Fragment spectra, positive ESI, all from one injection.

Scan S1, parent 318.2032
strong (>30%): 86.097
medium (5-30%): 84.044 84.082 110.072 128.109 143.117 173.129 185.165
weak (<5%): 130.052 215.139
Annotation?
Likely formula C14H27N3O5 ([M+H]+, ion C14H28N3O5+). RT 1.2 min.
Ranked candidates for C14H27N3O5 [M+H]+: Val-Leu-Ser, CC(C)CC(NC(=O)C(N)C(C)C)C(=O)NC(CO)C(=O)O, p=7%; Leu-Ser-Val, CC(C)CC(N)C(=O)NC(CO)C(=O)NC(C(=O)O)C(C)C, p=4%; Ser-Leu-Val, CC(C)CC(NC(=O)C(N)CO)C(=O)NC(C(=O)O)C(C)C, p=4%; Val-Ile-Ser, CCC(C)C(NC(=O)C(N)C(C)C)C(=O)NC(CO)C(=O)O, p=3%; none of these, p=82%

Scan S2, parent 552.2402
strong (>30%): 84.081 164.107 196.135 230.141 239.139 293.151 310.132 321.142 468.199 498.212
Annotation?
Likely formula C22H37N3O13 ([M+H]+, ion C22H38N3O13+). A better scan would help confirm this. RT 1.3 min.

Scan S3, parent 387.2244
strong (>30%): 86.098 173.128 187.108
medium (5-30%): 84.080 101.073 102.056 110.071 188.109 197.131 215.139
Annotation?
Tentative composition C17H31N4O6+. RT 1.3 min.

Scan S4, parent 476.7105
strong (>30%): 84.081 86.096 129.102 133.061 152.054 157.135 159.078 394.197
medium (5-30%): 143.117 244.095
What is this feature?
By mass alone: 86.096 C5H12N+, 84.081 C5H10N+. Formula: undetermined. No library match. RT 1.3 min.

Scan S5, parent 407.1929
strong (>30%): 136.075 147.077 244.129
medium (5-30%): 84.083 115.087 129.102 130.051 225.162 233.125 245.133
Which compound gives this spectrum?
Tentative composition C19H27N4O6+. RT 1.3 min.
Ranked candidates for C19H26N4O6 [M+H]+: Tyr-Pro-Gln, NC(=O)CCC(NC(=O)C1CCCN1C(=O)C(N)Cc1ccc(O)cc1)C(=O)O, p=22%; none of these, p=78%

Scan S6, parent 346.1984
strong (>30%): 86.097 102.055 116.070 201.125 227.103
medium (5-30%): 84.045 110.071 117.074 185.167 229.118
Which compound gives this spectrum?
Likely formula C15H27N3O6 ([M+H]+, ion C15H28N3O6+). RT 1.3 min.

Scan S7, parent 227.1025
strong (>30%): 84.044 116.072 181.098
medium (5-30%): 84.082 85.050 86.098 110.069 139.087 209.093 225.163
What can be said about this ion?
Losses from the precursor: H2O to 209.093, CH2O2 to 181.098. Likely formula C10H14N2O4 ([M+H]+, ion C10H15N2O4+). RT 1.3 min.

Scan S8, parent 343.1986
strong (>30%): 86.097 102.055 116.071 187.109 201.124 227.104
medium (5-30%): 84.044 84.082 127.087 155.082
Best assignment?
Likely formula C15H26N4O5 ([M+H]+, ion C15H27N4O5+). RT 1.3 min.

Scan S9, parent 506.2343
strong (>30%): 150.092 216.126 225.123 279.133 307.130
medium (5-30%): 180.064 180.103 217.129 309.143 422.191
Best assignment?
Likely formula C21H35N3O11 ([M+H]+, ion C21H36N3O11+). RT 1.3 min.
Ranked candidates for C21H35N3O11 [M+H]+: CC(C)C(NCC(=O)C(O)C(O)C(O)CO)C(=O)NC(CCC(=O)O)C(=O)N1CCCC1C(=O)O (in silico), p=13%; none of these, p=87%

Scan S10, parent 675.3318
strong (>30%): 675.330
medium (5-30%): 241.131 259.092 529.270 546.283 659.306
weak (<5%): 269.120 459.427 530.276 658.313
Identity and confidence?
Likely formula C27H46N8O12 ([M+H]+, ion C27H47N8O12+). A better scan would help confirm this. RT 1.3 min.
Ranked candidates for C27H46N8O12 [M+H]+: CC(C)CC(NC(=O)C(CCC(=O)O)NC(=O)C(N)CCCN=C(N)N)C(=O)NC(CCC(=O)O)C(=O)NC(CCC(=O)O)C(=O)O, p=12%; CCC(C)C(NC(=O)C(CCC(=O)O)NC(=O)C(N)CCCNC(=N)N)C(=O)NC(CCC(=O)O)C(=O)NC(CCC(=O)O)C(=O)O (in silico), p=3%; none of these, p=85%

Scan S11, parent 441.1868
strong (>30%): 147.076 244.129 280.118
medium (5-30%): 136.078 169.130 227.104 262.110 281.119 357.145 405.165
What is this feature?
Losses from the precursor: 2 H2O to 405.165. Tentative composition C20H29N2O9+. RT 1.3 min.
Ranked candidates for C20H28N2O9 [M+H]+: O=C(CNC(Cc1ccc(O)cc1)C(=O)N1CCCC1C(=O)O)C(O)C(O)C(O)CO (in silico), p=12%; none of these, p=88%

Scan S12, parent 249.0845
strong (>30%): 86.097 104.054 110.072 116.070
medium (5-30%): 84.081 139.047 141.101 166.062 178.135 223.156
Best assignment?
Tentative composition C10H14N2NaO4+. RT 1.4 min.

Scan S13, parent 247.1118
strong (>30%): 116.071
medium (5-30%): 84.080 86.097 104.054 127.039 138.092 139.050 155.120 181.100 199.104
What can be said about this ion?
Likely formula C10H18N2O3S ([M+H]+, ion C10H19N2O3S+). Class: Carboxylic acids and derivatives. RT 1.4 min.
Ranked candidates for C10H18N2O3S [M+H]+: Methionylproline, CSCCC(N)C(=O)N1CCCC1C(=O)O, p=39%; none of these, p=61%

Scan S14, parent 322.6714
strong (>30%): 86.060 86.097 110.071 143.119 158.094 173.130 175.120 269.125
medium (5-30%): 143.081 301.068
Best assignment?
By mass alone: 110.071 C5H8N3+, 86.097 C5H12N+, 86.060 C4H8NO+. Formula: undetermined. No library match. RT 1.4 min.

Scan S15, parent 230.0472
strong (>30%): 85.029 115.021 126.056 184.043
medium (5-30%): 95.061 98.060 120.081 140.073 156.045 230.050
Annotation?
Losses from the precursor: CH2O2 to 184.043. The ion is C9H12NO4S+. A better scan would help confirm this. RT 1.4 min.

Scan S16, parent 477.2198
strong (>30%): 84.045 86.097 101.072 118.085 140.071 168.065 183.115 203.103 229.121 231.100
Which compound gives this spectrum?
Probably not a sample metabolite as such: magnesium adduct ion, MgC15H39N3O10S+. RT 1.4 min.

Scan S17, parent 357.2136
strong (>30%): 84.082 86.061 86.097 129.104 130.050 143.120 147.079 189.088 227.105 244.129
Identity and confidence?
[M+H]+ of C16H28N4O5; a weak lead is Ile-Pro-Gln, CCC(C)C(N)C(=O)N1CCCC1C(=O)NC(CCC(N)=O)C(=O)O or something close to it. A better scan would help confirm this. RT 1.5 min.
Ranked candidates for C16H28N4O5 [M+H]+: Ile-Pro-Gln, CCC(C)C(N)C(=O)N1CCCC1C(=O)NC(CCC(N)=O)C(=O)O, p=35%; Leu-Pro-Gln, CC(C)CC(N)C(=O)N1CCCC1C(=O)NC(CCC(N)=O)C(=O)O, p=18%; none of these, p=47%

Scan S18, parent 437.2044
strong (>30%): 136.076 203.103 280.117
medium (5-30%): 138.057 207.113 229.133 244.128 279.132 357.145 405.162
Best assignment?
Likely formula C20H28N4O7 ([M+H]+, ion C20H29N4O7+). RT 1.5 min.

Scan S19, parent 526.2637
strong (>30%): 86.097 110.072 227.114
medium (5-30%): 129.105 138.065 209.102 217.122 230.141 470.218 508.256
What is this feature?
Likely formula C22H35N7O8 ([M+H]+, ion C22H36N7O8+). A better scan would help confirm this. RT 1.5 min.
Ranked candidates for C22H35N7O8 [M+H]+: CCC(C)C(NC(=O)CNC(=O)C(N)CCC(=O)O)C(=O)NC(Cc1cnc[nH]1)C(=O)NC(C)C(=O)O (in silico), p=10%; CC(C)CC(NC(=O)CNC(=O)C(N)CCC(=O)O)C(=O)NC(Cc1cnc[nH]1)C(=O)NC(C)C(=O)O, p=6%; none of these, p=84%

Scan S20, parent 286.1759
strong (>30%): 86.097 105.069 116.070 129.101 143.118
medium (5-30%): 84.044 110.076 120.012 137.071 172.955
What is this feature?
Likely formula C13H23N3O4 ([M+H]+, ion C13H24N3O4+). RT 1.5 min.
Ranked candidates for C13H23N3O4 [M+H]+: CC(C)CC(N)C(=O)NCC(=O)N1CCCC1C(=O)O, p=30%; Gly-Leu-Pro, CC(C)CC(NC(=O)CN)C(=O)N1CCCC1C(=O)O, p=12%; Gly-Ile-Pro, CCC(C)C(NC(=O)CN)C(=O)N1CCCC1C(=O)O, p=8%; Ile-Gly-Pro, CCC(C)C(N)C(=O)NCC(=O)N1CCCC1C(=O)O, p=7%; Val-Ala-Pro, CC(NC(=O)C(N)C(C)C)C(=O)N1CCCC1C(=O)O, p=4%; none of these, p=39%

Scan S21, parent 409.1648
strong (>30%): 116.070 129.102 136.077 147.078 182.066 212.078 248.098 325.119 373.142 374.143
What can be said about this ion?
By mass alone: 116.070 C5H10NO2+. Formula: undetermined. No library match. RT 1.5 min.

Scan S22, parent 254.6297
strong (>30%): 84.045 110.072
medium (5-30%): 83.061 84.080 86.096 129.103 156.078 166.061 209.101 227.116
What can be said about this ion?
Formula: undetermined. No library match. RT 1.5 min.

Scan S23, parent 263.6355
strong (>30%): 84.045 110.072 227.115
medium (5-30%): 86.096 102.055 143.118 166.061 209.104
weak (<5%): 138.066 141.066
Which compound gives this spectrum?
Formula: undetermined. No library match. RT 1.5 min.

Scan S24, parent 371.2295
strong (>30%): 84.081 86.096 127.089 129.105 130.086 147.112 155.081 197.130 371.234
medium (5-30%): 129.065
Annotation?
By mass alone: 147.112 C6H15N2O2+, 129.065 C5H9N2O2+, 86.096 C5H12N+, 84.081 C5H10N+. Tentative formulas, best first: C17H31N4O5+, score 0.12. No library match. RT 1.5 min.

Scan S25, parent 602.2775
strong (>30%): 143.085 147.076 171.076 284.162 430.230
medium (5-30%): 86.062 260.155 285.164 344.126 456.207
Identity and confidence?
Likely formula C24H39N7O11 ([M+H]+, ion C24H40N7O11+). Class: Carboxylic acids and derivatives. A better scan would help confirm this. RT 1.5 min.

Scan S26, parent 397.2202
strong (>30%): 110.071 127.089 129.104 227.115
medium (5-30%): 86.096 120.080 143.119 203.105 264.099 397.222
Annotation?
Tentative composition C17H29N6O5+. A better scan would help confirm this. RT 1.6 min.

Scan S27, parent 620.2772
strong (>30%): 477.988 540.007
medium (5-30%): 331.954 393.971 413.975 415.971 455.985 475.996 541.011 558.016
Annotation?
The ion is C25H42N5O13+. A better scan would help confirm this. Much of the strong signal is not assigned to this ion. RT 1.6 min.

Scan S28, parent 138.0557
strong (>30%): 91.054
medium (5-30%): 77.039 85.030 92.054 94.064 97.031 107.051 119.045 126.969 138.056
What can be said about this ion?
Tentative composition C7H8NO2+. RT 1.6 min.

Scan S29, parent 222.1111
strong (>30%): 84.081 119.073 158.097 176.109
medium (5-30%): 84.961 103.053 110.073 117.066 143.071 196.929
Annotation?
The ion is C12H16NO3+. A better scan would help confirm this. RT 1.6 min.

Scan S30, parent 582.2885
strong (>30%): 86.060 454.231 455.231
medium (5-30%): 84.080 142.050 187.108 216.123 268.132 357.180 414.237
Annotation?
Tentative composition C25H40N7O9+. A better scan would help confirm this. RT 1.6 min.
Ranked candidates for C25H39N7O9 [M+H]+: CC(N)C(=O)NCC(=O)N1CCCC1C(=O)N1CC(O)CC1C(=O)NCC(=O)N1CCCC1C(=O)NC(C)C(=O)O (in silico), p=10%; none of these, p=90%

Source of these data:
Species: Bifidobacterium longum
MS platform: maXis
Study design: Human-associated bacterial isolates (about 200 strains) were cultured anaerobically in two media containing bile salts, with uninoculated media controls and extraction blanks. The study asks which conjugated bile acids the bacteria produce.
Time: 72 h anaerobic incubation
Material: bacterial culture
Medium: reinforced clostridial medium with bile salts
Strain: Bifidobacterium longum subsp. longum 2_2B
Extract: methanol
Method: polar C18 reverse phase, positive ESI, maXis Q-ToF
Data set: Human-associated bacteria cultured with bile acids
